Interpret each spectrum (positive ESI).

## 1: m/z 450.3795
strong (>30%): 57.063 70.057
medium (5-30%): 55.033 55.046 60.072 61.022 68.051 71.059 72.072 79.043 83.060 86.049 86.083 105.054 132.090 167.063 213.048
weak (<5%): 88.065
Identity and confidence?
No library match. No confident formula. Small ions: 105.054 C4H9O3+, 68.051 C4H6N+. Eluted at 2.0 min.

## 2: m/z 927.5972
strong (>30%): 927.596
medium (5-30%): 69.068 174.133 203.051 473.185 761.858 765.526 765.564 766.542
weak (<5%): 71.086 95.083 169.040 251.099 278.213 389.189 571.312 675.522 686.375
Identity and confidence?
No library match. No confident formula. Small ions: 71.086 C5H11+, 69.068 C5H9+. Eluted at 3.2 min.

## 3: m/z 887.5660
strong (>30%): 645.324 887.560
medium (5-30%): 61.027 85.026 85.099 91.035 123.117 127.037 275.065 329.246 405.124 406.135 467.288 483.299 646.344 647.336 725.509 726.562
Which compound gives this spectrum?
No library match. No confident formula. Precursor loses C6H10O5 to 725.509. Small ions: 123.117 C9H15+, 61.027 C2H5O2+. Eluted at 3.1 min.

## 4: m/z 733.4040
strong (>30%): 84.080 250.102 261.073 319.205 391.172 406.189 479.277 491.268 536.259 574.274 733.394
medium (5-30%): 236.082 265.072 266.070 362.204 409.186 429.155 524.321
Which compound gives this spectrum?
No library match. No confident formula. Small ions: 84.080 C5H10N+. Commonly read as 84.080 (lysine or pipecolate immonium), though other structures fit. Eluted at 1.5 min.

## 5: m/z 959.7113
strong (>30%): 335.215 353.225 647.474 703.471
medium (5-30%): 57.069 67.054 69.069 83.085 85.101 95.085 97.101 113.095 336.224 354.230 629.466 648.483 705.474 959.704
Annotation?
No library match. No confident formula. Small ions: 97.101 C7H13+, 95.085 C7H11+, 85.101 C6H13+, 83.085 C6H11+, 69.069 C5H9+, 67.054 C5H7+, 57.069 C4H9+. Eluted at 3.5 min.

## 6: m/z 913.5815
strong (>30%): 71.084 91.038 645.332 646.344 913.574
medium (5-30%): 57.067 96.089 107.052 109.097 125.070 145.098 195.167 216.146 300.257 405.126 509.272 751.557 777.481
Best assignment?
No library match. No confident formula. Small ions: 91.038 C3H7O3+, 71.084 C5H11+. Eluted at 3.1 min.

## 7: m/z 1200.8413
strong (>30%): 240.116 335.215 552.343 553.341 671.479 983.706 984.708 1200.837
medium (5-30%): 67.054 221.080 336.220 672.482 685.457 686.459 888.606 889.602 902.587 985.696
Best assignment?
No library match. No confident formula. Eluted at 3.4 min.

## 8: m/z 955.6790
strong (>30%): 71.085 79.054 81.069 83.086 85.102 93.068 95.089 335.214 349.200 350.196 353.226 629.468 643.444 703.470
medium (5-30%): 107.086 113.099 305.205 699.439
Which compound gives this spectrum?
Best ion formula, uncertain: C55H96NaO11+. Eluted at 3.5 min.
Peak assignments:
  m/z 71.085 C5H11+
  m/z 79.054 C6H7+
  m/z 83.086 C6H11+
  m/z 85.102 C6H13+
  m/z 107.086 C8H11+
  m/z 305.205 C17H30NaO3+
  m/z 629.468 C37H66NaO6+
  m/z 643.444 C35H63O10+
  m/z 699.439 C39H64NaO9+

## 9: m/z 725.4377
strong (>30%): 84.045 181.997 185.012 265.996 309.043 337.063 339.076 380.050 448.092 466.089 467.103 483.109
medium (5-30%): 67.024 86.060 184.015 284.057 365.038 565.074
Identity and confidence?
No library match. No confident formula. Small ions: 86.060 C4H8NO+, 84.045 C4H6NO+. Commonly read as 84.045 (glutamate or glutamine fragment), though other structures fit. Eluted at 1.6 min.

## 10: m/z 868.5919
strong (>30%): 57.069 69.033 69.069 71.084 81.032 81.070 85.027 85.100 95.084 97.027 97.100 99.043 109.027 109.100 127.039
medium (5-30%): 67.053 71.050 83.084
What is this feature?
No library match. No confident formula. Small ions: 97.100 C7H13+, 85.100 C6H13+, 83.084 C6H11+, 71.084 C5H11+, 69.069 C5H9+, 57.069 C4H9+. Eluted at 3.0 min.

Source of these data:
Source: Antarctic bacteria
Instrument: Agilent QTOF
Sample: medium: CGA
Data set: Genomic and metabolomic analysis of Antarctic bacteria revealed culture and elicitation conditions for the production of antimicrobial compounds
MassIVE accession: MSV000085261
